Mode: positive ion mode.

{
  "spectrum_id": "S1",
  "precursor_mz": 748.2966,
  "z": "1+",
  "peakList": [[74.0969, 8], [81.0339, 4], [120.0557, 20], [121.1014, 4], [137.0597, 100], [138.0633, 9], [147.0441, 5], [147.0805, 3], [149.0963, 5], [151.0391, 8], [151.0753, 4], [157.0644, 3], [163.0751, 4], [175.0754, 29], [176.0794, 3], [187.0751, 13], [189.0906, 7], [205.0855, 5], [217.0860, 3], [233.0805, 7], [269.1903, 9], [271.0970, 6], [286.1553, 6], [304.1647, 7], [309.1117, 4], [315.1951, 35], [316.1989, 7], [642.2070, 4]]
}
Tentative composition C40H46NO13+. Class: Furanoid lignans. Estimated probability 0.57. Retention time: 6.1 min.
Annotated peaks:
- 271.0970: C16H15O4+
- 269.1903: C19H25O+
- 233.0805: C13H13O4+
- 205.0855: C12H13O3+
- 189.0906: C12H13O2+
- 187.0751: C12H11O2+
- 175.0754: C11H11O2+
- 151.0391: C8H7O3+
- 147.0441: C9H7O2+
- 137.0597: C8H9O2+

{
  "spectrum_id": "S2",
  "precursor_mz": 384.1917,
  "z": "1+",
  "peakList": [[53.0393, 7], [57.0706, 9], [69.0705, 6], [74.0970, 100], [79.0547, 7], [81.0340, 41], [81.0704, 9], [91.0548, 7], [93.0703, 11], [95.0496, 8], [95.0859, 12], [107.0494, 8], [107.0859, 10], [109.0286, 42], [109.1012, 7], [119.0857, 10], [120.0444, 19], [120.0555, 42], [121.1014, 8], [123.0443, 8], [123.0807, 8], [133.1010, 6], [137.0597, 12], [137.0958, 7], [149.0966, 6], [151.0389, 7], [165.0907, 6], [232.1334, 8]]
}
Candidate ion formulas, none certain: C21H26N3O4+ (score 0.80, explains 96%). Top candidate: [M+H]+ of C21H25N3O4. If C21H26N3O4+: fragment formulas: 232.1334 C14H18NO2+, 165.0907 C10H13O2+, 151.0389 C8H7O3+, 137.0958 C9H13O+, 137.0597 C8H9O2+, 123.0443 C7H7O2+, 120.0555 C6H6N3+, 120.0444 C7H6NO+, 119.0857 C9H11+, 109.1012 C8H13+, 109.0286 C6H5O2+, 107.0859 C8H11+, 107.0494 C7H7O+, 95.0859 C7H11+, 95.0496 C6H7O+, 93.0703 C7H9+, 91.0548 C7H7+, 81.0704 C6H9+, 81.0340 C5H5O+, 79.0547 C6H7+, 74.0970 C4H12N+, 69.0705 C5H9+, 57.0706 C4H9+, 53.0393 C4H5+. Retention time: 6.2 min.

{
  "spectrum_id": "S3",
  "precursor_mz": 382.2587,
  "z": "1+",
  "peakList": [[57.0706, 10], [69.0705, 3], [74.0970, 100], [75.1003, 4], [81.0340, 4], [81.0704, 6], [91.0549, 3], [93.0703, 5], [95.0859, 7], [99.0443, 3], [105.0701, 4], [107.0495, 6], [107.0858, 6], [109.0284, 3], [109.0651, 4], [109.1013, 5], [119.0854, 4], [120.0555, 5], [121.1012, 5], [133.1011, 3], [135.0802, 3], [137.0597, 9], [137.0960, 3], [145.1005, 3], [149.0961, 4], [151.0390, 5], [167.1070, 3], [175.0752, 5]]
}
Tentative composition C21H36NO5+. Estimated probability 0.66. Retention time: 6.2 min.
Annotated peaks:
- 175.0752: C11H11O2+
- 151.0390: C8H7O3+
- 137.0597: C8H9O2+
- 119.0854: C9H11+
- 109.1013: C8H13+
- 107.0858: C8H11+
- 107.0495: C7H7O+
- 95.0859: C7H11+
- 93.0703: C7H9+
- 81.0704: C6H9+
- 81.0340: C5H5O+
- 57.0706: C4H9+

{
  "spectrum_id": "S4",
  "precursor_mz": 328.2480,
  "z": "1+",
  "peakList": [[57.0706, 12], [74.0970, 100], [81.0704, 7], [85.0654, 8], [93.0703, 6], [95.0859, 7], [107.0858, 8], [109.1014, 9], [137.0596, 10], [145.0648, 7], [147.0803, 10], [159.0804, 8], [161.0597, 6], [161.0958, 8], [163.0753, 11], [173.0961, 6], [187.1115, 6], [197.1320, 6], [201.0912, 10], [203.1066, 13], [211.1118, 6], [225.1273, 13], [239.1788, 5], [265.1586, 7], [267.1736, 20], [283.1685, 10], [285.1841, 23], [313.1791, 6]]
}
Tentative composition C18H34NO4+. Estimated probability 0.79. Retention time: 6.2 min.
Annotated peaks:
- 197.1320: C15H17+ loss of C3H17NO4
- 173.0961: C12H13O+ loss of C6H21NO3
- 163.0753: C10H11O2+ loss of C8H23NO2
- 161.0958: C11H13O+ loss of C7H21NO3
- 161.0597: C10H9O2+ loss of C8H25NO2
- 159.0804: C11H11O+ loss of C7H23NO3
- 145.0648: C10H9O+ loss of C8H25NO3
- 137.0596: C8H9O2+ loss of C10H25NO2
- 109.1014: C8H13+
- 107.0858: C8H11+
- 95.0859: C7H11+
- 93.0703: C7H9+
- 85.0654: C5H9O+
- 81.0704: C6H9+
- 57.0706: C4H9+

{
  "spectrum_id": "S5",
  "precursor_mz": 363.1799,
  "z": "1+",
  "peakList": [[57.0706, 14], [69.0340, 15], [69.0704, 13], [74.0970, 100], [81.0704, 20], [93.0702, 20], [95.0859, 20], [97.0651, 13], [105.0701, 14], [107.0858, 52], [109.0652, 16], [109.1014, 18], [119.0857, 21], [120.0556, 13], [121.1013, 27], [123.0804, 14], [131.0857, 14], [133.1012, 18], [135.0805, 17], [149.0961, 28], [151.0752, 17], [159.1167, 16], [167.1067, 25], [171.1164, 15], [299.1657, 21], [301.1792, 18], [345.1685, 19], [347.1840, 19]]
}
Composition C20H27O6+; not identified further. Estimated probability 1.00. Retention time: 6.2 min.
Annotated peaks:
- 299.1657: C19H23O3+ loss of CH2O2 + H2O
- 171.1164: C13H15+ loss of C7H12O6
- 167.1067: C10H15O2+ loss of C10H12O4
- 151.0752: C9H11O2+
- 119.0857: C9H11+
- 109.1014: C8H13+
- 109.0652: C7H9O+
- 107.0858: C8H11+
- 105.0701: C8H9+
- 97.0651: C6H9O+
- 95.0859: C7H11+
- 93.0702: C7H9+
- 81.0704: C6H9+
- 69.0704: C5H9+
- 69.0340: C4H5O+
- 57.0706: C4H9+

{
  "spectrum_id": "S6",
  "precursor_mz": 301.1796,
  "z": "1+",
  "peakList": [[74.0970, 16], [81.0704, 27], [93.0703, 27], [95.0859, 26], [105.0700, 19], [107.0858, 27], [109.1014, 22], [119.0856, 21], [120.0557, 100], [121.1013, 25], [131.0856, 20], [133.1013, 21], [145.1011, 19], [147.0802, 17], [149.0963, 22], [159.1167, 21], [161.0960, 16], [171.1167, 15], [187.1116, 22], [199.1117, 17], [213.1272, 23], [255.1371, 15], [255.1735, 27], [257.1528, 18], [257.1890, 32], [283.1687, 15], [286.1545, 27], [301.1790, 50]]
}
Composition C19H25O3+; not identified further. Estimated probability 1.00. Retention time: 6.2 min.
Annotated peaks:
- 301.1790: C19H25O3+ (precursor)
- 213.1272: C15H17O+ loss of C4H8O2
- 199.1117: C14H15O+ loss of C5H10O2
- 187.1116: C13H15O+ loss of C6H10O2
- 171.1167: C13H15+ loss of C6H10O3
- 161.0960: C11H13O+ loss of C8H12O2
- 119.0856: C9H11+ loss of C10H14O3
- 109.1014: C8H13+ loss of C11H12O3
- 107.0858: C8H11+ loss of C11H14O3
- 105.0700: C8H9+ loss of C11H16O3
- 95.0859: C7H11+
- 93.0703: C7H9+
- 81.0704: C6H9+

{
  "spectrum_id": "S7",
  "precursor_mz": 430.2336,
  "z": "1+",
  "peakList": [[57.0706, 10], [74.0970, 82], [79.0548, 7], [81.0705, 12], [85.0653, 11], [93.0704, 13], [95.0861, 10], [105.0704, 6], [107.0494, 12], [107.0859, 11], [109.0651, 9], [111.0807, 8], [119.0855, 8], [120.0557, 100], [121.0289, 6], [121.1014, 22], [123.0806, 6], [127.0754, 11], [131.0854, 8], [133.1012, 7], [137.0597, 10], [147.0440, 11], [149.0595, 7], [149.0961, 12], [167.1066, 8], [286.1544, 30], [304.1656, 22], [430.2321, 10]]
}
Candidate ion formulas, none certain: C23H32N3O5+ (score 0.73, explains 89%). Top candidate: [M+H]+ of C23H31N3O5. If C23H32N3O5+: fragment formulas: 304.1656 C16H22N3O3+, 167.1066 C10H15O2+, 149.0595 C9H9O2+, 147.0440 C9H7O2+, 137.0597 C8H9O2+, 127.0754 C7H11O2+, 121.0289 C7H5O2+, 120.0557 C6H6N3+, 119.0855 C9H11+, 111.0807 C7H11O+, 109.0651 C7H9O+, 107.0859 C8H11+, 107.0494 C7H7O+, 105.0704 C8H9+, 95.0861 C7H11+, 93.0704 C7H9+, 85.0653 C5H9O+, 81.0705 C6H9+, 79.0548 C6H7+, 74.0970 C4H12N+, 57.0706 C4H9+. Retention time: 6.3 min.

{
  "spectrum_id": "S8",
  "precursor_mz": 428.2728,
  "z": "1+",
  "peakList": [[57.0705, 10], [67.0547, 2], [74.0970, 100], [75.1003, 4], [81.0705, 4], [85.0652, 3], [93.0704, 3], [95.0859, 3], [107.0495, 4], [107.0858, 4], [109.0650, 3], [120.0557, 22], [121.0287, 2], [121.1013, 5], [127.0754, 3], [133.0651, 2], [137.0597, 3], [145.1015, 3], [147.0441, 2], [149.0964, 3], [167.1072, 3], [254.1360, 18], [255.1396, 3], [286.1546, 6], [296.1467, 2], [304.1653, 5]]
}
Low-mass fragments fit 120.0557 C6H6N3+, 74.0970 C4H12N+. Retention time: 6.3 min.

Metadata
Source given for the study: environmental samples
Acquired on: Q Exactive HF
Preparation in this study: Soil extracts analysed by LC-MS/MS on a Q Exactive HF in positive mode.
Material: forest soil
Setting: forest
Method: positive mode LC-MS/MS, Q Exactive HF
Data set: Tuebingen Forest Soil Meta-Metabolome
